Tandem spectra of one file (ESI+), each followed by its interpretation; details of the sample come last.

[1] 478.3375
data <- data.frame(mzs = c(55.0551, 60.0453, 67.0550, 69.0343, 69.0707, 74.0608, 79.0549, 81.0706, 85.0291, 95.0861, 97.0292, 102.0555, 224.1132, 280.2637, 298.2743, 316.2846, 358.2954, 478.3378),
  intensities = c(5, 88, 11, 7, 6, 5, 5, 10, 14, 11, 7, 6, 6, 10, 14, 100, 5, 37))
Ion C24H48NO8+, likely [M+H]+ of C24H47NO8; structure open. (p = 0.84). Energy setting: 27.5.
Peak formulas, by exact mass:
- 478.3378: precursor
- 358.2954: C20H40NO4+ (C4H8O4 lost)
- 316.2846: C18H38NO3+ (C6H10O5 lost)
- 298.2743: C18H36NO2+ (C6H12O6 lost)
- 280.2637: C18H34NO+ (C6H14O7 lost)
- 224.1132: C8H18NO6+
- 102.0555: C4H8NO2+
- 97.0292: C5H5O2+
- 95.0861: C7H11+
- 85.0291: C4H5O2+
- 81.0706: C6H9+
- 79.0549: C6H7+
- 74.0608: C3H8NO+
- 69.0707: C5H9+
- 69.0343: C4H5O+
- 67.0550: C5H7+
- 60.0453: C2H6NO+
- 55.0551: C4H7+

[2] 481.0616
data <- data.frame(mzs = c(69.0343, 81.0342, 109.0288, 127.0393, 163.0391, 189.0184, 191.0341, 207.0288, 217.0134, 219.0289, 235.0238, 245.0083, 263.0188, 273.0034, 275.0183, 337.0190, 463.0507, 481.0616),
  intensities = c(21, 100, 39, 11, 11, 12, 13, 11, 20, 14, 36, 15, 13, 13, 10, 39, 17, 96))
Ion C20H17O14+, likely [M+H]+ of C20H16O14; structure open. Likely class: Tannins. (p = 0.71). Energy setting: 27.5.
Peak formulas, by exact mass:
- 481.0616: precursor
- 463.0507: C20H15O13+ (H2O lost)
- 337.0190: C14H9O10+ (C6H8O4 lost)
- 275.0183: C13H7O7+
- 263.0188: C12H7O7+
- 235.0238: C11H7O6+
- 219.0289: C11H7O5+
- 207.0288: C10H7O5+
- 191.0341: C10H7O4+
- 163.0391: C9H7O3+
- 127.0393: C6H7O3+
- 109.0288: C6H5O2+
- 81.0342: C5H5O+
- 69.0343: C4H5O+

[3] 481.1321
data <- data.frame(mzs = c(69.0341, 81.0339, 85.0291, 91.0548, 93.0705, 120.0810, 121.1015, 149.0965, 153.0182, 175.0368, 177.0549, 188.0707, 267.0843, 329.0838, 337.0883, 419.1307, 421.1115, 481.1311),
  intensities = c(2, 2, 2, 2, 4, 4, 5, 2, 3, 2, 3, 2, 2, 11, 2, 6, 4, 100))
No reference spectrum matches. No formula scored well. Losses from the precursor: C2H4O2 to 421.1115. Fragments with one fitting formula: 153.0182 C7H5O4+, 149.0965 C10H13O+, 121.1015 C9H13+, 120.0810 C8H10N+, 93.0705 C7H9+, 91.0548 C7H7+, 81.0339 C5H5O+. Often a marker: 120.0810 (phenylalanine immonium), 91.0548 (benzyl or tropylium); isomers are possible. Energy setting: 27.5.

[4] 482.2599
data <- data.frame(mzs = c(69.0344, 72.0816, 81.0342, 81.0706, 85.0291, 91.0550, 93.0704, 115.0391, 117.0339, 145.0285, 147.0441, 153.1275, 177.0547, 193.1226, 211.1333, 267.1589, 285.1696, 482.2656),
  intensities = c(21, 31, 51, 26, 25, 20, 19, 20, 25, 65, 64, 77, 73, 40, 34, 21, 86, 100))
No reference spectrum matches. No formula scored well. Fragments with one fitting formula: 153.1275 C10H17O+, 115.0391 C5H7O3+, 93.0704 C7H9+. Energy setting: 27.5.

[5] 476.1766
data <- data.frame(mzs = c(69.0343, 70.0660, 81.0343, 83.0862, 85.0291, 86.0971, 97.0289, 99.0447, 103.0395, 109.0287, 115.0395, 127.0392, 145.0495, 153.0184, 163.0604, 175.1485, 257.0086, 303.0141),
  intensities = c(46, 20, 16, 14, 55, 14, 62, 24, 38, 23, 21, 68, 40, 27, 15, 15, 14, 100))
Ion C20H30NO12+, likely [M+NH4]+ of C20H26O12; structure open. (p = 0.79). Energy setting: 27.5.
Peak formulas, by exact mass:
- 175.1485: C13H19+
- 163.0604: C6H11O5+
- 153.0184: C7H5O4+
- 145.0495: C6H9O4+
- 127.0392: C6H7O3+
- 115.0395: C5H7O3+
- 109.0287: C6H5O2+
- 103.0395: C4H7O3+
- 99.0447: C5H7O2+
- 97.0289: C5H5O2+
- 85.0291: C4H5O2+
- 83.0862: C6H11+
- 81.0343: C5H5O+
- 69.0343: C4H5O+

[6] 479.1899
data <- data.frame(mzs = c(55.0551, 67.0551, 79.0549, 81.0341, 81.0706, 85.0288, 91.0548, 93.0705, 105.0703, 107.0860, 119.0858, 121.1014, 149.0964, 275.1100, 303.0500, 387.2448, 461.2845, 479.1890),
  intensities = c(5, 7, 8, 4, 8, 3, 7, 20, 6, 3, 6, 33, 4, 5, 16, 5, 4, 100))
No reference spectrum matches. No formula scored well. Fragments with one fitting formula: 149.0964 C10H13O+, 121.1014 C9H13+, 119.0858 C9H11+, 107.0860 C8H11+, 105.0703 C8H9+, 93.0705 C7H9+, 91.0548 C7H7+, 85.0288 C4H5O2+. Often a marker: 91.0548 (benzyl or tropylium); isomers are possible. Energy setting: 27.5.

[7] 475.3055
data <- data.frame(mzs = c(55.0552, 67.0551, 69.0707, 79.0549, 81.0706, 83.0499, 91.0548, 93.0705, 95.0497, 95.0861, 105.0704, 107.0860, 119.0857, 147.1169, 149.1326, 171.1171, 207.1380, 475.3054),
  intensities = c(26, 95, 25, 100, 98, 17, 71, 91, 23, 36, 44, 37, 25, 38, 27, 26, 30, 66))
Best ion formula, uncertain: C28H43O6+. (p = 0.59). Energy setting: 27.5.
Peak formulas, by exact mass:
- 475.3054: precursor
- 207.1380: C13H19O2+
- 171.1171: C13H15+
- 149.1326: C11H17+
- 147.1169: C11H15+
- 119.0857: C9H11+
- 107.0860: C8H11+
- 105.0704: C8H9+
- 95.0861: C7H11+
- 95.0497: C6H7O+
- 93.0705: C7H9+
- 91.0548: C7H7+
- 83.0499: C5H7O+
- 81.0706: C6H9+
- 79.0549: C6H7+
- 69.0707: C5H9+
- 67.0551: C5H7+
- 55.0552: C4H7+

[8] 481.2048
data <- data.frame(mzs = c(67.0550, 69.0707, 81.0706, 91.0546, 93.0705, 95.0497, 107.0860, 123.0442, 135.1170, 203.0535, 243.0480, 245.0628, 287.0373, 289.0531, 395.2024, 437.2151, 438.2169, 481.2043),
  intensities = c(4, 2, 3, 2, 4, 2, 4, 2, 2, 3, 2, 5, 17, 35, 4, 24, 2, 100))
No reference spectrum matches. Candidate ion formulas, none certain: C22H34NaO10+ 0.33; C28H33O5S+ 0.18. Losses from the precursor: CO2 to 437.2151. Fragments with one fitting formula: 135.1170 C10H15+, 123.0442 C7H7O2+, 107.0860 C8H11+, 95.0497 C6H7O+, 93.0705 C7H9+, 91.0546 C7H7+. Energy setting: 27.5.

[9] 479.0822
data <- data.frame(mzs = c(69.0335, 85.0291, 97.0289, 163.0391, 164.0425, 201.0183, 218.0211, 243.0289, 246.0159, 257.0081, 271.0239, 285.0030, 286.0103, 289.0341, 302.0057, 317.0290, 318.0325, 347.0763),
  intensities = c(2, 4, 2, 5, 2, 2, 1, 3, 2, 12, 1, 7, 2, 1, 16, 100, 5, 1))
Tentatively Stachyanthuside A, COc1c(O)cc2c(=O)oc3c(O)c(OC4OC(CO)C(O)C(O)C4O)cc4c(=O)oc1c2c34 or a related isomer (C21H18O13, [M+H]+). Likely class: Tannins. (p = 0.52). Energy setting: 27.5.
Peak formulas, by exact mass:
- 317.0290: C15H9O8+ (C6H10O5 lost)
- 163.0391: C9H7O3+

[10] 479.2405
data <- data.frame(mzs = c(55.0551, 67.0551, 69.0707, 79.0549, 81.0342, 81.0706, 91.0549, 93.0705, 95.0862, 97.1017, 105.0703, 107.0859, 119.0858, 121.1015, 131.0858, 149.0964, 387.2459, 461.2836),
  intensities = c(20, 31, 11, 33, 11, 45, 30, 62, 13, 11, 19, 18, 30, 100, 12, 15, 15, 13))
Best ion formula, uncertain: C27H36NaO6+. (p = 0.57). Energy setting: 27.5.
Peak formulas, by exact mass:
- 149.0964: C10H13O+
- 131.0858: C10H11+
- 121.1015: C9H13+
- 119.0858: C9H11+
- 107.0859: C8H11+
- 105.0703: C8H9+
- 97.1017: C7H13+
- 95.0862: C7H11+
- 93.0705: C7H9+
- 91.0549: C7H7+
- 81.0706: C6H9+
- 81.0342: C5H5O+
- 79.0549: C6H7+
- 69.0707: C5H9+
- 67.0551: C5H7+
- 55.0551: C4H7+

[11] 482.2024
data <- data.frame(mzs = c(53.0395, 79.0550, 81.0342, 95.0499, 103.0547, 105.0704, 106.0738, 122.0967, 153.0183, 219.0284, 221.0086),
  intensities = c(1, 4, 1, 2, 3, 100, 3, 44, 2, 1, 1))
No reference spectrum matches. No formula scored well. Fragments with one fitting formula: 122.0967 C8H12N+, 105.0704 C8H9+. Energy setting: 27.5.

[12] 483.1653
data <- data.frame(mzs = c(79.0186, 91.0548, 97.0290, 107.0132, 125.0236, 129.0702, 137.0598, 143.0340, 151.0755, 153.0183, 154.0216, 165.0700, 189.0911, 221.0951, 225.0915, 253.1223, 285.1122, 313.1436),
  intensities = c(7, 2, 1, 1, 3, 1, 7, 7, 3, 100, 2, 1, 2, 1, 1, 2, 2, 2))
Best ion formula, uncertain: C26H27O9+. (p = 0.84). Energy setting: 27.5.
Peak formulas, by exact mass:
- 153.0183: C7H5O4+
- 143.0340: C6H7O4+
- 137.0598: C8H9O2+
- 79.0186: C5H3O+

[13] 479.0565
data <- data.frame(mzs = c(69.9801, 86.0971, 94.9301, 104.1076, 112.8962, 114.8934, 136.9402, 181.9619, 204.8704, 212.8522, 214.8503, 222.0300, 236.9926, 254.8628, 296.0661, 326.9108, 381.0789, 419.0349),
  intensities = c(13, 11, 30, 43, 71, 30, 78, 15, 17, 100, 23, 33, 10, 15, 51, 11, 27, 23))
Likely inorganic or metal-containing ion. (p = 0.65). Energy setting: 27.5.

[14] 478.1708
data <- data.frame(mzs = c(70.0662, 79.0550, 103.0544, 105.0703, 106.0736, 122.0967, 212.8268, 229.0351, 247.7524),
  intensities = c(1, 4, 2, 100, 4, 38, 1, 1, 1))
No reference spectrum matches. No formula scored well. Fragments with one fitting formula: 122.0967 C8H12N+, 105.0703 C8H9+. Energy setting: 27.5.

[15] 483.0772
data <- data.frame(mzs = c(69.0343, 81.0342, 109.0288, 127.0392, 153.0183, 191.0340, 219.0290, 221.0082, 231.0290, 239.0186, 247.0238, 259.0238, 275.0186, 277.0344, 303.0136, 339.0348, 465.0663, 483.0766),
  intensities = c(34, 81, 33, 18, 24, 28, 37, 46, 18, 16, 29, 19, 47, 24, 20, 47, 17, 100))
Ion C20H19O14+, likely [M+H]+ of C20H18O14; structure open. (p = 0.82). Energy setting: 27.5.
Peak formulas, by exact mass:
- 483.0766: precursor
- 465.0663: C20H17O13+ (H2O lost)
- 339.0348: C14H11O10+ (C6H8O4 lost)
- 277.0344: C13H9O7+
- 275.0186: C13H7O7+
- 259.0238: C13H7O6+
- 247.0238: C12H7O6+
- 239.0186: C10H7O7+
- 231.0290: C12H7O5+
- 219.0290: C11H7O5+
- 191.0340: C10H7O4+
- 153.0183: C7H5O4+
- 127.0392: C6H7O3+
- 109.0288: C6H5O2+
- 81.0342: C5H5O+
- 69.0343: C4H5O+

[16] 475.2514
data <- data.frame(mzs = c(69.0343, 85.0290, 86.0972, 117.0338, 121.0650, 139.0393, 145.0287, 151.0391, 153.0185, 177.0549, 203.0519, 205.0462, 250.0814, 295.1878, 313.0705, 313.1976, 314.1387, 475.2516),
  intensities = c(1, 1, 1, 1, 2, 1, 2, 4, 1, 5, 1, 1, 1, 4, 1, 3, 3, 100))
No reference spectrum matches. No formula scored well. Losses from the precursor: C6H12O6 to 295.1878. Fragments with one fitting formula: 139.0393 C7H7O3+, 121.0650 C8H9O+, 85.0290 C4H5O2+. Energy setting: 27.5.

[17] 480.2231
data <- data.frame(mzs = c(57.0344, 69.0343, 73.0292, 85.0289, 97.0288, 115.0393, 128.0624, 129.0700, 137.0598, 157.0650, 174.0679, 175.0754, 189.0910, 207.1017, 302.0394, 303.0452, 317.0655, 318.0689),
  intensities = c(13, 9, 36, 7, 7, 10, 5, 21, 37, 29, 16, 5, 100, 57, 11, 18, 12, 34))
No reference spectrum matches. Candidate ion formulas, none certain: C24H34NO9+ 0.28. Fragments with one fitting formula: 137.0598 C8H9O2+, 129.0700 C10H9+, 115.0393 C5H7O3+, 97.0288 C5H5O2+, 85.0289 C4H5O2+. Energy setting: 27.5.

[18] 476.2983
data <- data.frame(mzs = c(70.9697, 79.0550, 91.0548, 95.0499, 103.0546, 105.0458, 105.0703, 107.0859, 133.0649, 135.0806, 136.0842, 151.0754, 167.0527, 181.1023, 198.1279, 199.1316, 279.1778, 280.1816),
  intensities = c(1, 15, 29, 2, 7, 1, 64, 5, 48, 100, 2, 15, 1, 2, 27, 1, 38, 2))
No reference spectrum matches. No formula scored well. Fragments with one fitting formula: 135.0806 C9H11O+, 105.0703 C8H9+, 103.0546 C8H7+, 91.0548 C7H7+. Often a marker: 91.0548 (benzyl or tropylium); isomers are possible. Energy setting: 27.5.

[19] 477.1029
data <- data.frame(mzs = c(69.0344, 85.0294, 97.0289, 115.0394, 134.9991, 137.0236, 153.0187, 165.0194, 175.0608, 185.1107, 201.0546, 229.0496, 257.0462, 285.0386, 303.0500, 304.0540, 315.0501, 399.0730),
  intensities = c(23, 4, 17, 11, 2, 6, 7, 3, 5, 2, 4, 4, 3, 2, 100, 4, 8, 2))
Tentatively CC(=O)OC1C(Oc2c(-c3ccc(O)c(O)c3)oc3cc(O)cc(O)c3c2=O)OC(CO)C1O or a related isomer (C22H20O12, [M+H]+). Likely class: Flavonoids. (p = 0.52). Energy setting: 27.5.
Peak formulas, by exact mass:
- 315.0501: C16H11O7+ (C6H10O5 lost)
- 303.0500: C15H11O7+ (C7H10O5 lost)
- 229.0496: C13H9O4+
- 175.0608: C7H11O5+
- 153.0187: C7H5O4+
- 137.0236: C7H5O3+
- 115.0394: C5H7O3+
- 97.0289: C5H5O2+
- 85.0294: C4H5O2+
- 69.0344: C4H5O+

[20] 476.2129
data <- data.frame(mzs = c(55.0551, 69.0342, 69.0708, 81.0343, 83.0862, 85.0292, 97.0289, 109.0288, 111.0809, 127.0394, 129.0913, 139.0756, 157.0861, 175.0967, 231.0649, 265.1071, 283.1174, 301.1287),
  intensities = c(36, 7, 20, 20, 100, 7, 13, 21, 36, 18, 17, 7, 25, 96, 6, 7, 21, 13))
Ion C21H34NO11+, likely [M+NH4]+ of C21H30O11; structure open. (p = 0.74). Energy setting: 27.5.
Peak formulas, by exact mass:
- 301.1287: C14H21O7+ (C7H13NO4 lost)
- 283.1174: C14H19O6+ (C7H15NO5 lost)
- 265.1071: C14H17O5+
- 231.0649: C13H11O4+
- 175.0967: C8H15O4+
- 157.0861: C8H13O3+
- 139.0756: C8H11O2+
- 129.0913: C7H13O2+
- 127.0394: C6H7O3+
- 111.0809: C7H11O+
- 109.0288: C6H5O2+
- 97.0289: C5H5O2+
- 85.0292: C4H5O2+
- 83.0862: C6H11+
- 81.0343: C5H5O+
- 69.0708: C5H9+
- 69.0342: C4H5O+
- 55.0551: C4H7+
Candidates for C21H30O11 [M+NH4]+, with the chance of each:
- CC(=O)OCC1OC(OCC2CCCCC2=O)C(OC(C)=O)C(OC(C)=O)C1OC(C)=O, p=0.10
- none of these, p=0.90

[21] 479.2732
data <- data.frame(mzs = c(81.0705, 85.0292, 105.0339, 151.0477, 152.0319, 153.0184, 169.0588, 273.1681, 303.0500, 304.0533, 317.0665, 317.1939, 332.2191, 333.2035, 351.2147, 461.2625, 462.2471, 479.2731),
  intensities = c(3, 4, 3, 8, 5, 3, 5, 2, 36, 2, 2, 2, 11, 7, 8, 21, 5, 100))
Best ion formula, uncertain: C23H40N2NaO7+. Likely class: Carboxylic acids and derivatives. (p = 0.68). Energy setting: 27.5.
Peak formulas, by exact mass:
- 479.2731: precursor
- 462.2471: C23H37NNaO7+ (NH3 lost)
- 461.2625: C23H38N2NaO6+ (H2O lost)
- 351.2147: C18H32NaO5+ (C5H8N2O2 lost)
- 332.2191: C18H31NNaO3+ (C5H9NO4 lost)
- 317.1939: C14H30NaO6+ (C9H10N2O lost)
- 273.1681: C12H26NaO5+
- 169.0588: C5H10N2NaO3+
- 153.0184: C7H5O4+
- 152.0319: C5H7NNaO3+
- 151.0477: C5H8N2NaO2+
- 105.0339: C7H5O+
- 85.0292: C4H5O2+
- 81.0705: C6H9+

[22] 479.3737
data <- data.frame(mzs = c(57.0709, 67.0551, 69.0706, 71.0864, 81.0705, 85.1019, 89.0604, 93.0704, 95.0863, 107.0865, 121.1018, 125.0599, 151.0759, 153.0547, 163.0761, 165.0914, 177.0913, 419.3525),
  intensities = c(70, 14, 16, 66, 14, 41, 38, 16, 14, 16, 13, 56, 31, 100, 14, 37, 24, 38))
Best ion formula, uncertain: C29H51O5+. (p = 0.78). Energy setting: 27.5.
Peak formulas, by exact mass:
- 419.3525: C27H47O3+ (C2H4O2 lost)
- 177.0913: C11H13O2+
- 165.0914: C10H13O2+
- 163.0761: C10H11O2+
- 153.0547: C8H9O3+
- 151.0759: C9H11O2+
- 125.0599: C7H9O2+
- 121.1018: C9H13+
- 107.0865: C8H11+
- 95.0863: C7H11+
- 93.0704: C7H9+
- 85.1019: C6H13+
- 81.0705: C6H9+
- 71.0864: C5H11+
- 69.0706: C5H9+
- 67.0551: C5H7+
- 57.0709: C4H9+

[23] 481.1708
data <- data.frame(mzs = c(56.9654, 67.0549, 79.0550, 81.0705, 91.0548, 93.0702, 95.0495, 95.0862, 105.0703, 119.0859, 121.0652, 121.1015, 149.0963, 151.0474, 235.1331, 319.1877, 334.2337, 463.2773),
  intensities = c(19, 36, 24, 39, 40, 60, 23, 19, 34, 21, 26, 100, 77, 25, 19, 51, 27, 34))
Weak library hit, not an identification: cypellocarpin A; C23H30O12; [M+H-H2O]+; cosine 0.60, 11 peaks. No formula scored well. Fragments with one fitting formula: 149.0963 C10H13O+, 121.1015 C9H13+, 121.0652 C8H9O+, 119.0859 C9H11+, 105.0703 C8H9+, 95.0862 C7H11+, 95.0495 C6H7O+, 93.0702 C7H9+, 91.0548 C7H7+, 81.0705 C6H9+. Often a marker: 91.0548 (benzyl or tropylium); isomers are possible. Energy setting: 27.5.

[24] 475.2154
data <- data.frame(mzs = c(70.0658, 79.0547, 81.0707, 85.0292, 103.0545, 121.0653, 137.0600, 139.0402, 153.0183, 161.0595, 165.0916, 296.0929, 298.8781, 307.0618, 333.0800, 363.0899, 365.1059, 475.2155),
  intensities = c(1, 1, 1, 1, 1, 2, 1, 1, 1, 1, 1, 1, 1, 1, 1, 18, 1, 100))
Best ion formula, uncertain: C20H36NaO11+. (p = 0.61). Energy setting: 27.5.
Peak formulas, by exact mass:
- 475.2155: precursor
- 365.1059: C12H22NaO11+ (C8H14 lost)
- 363.0899: C12H20NaO11+ (C8H16 lost)
- 333.0800: C11H18NaO10+ (C9H18O lost)
- 161.0595: C10H9O2+
- 153.0183: C7H5O4+
- 121.0653: C8H9O+
Candidates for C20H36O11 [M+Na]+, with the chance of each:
- C=CC(CCCCC)OC1OC(COC2OC(CO)C(O)C(O)C2O)C(O)C(O)C1O, p=0.34
- none of these, p=0.66

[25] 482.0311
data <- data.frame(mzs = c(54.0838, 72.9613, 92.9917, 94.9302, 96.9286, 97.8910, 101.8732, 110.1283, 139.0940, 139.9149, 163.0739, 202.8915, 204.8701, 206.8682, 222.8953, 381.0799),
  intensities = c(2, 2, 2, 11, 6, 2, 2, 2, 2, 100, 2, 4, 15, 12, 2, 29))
Likely inorganic or metal-containing ion. (p = 0.65). Energy setting: 27.5.

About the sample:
Organism listed for the study: Persicaria chinensis
MS platform: Q Exactive
Dataset: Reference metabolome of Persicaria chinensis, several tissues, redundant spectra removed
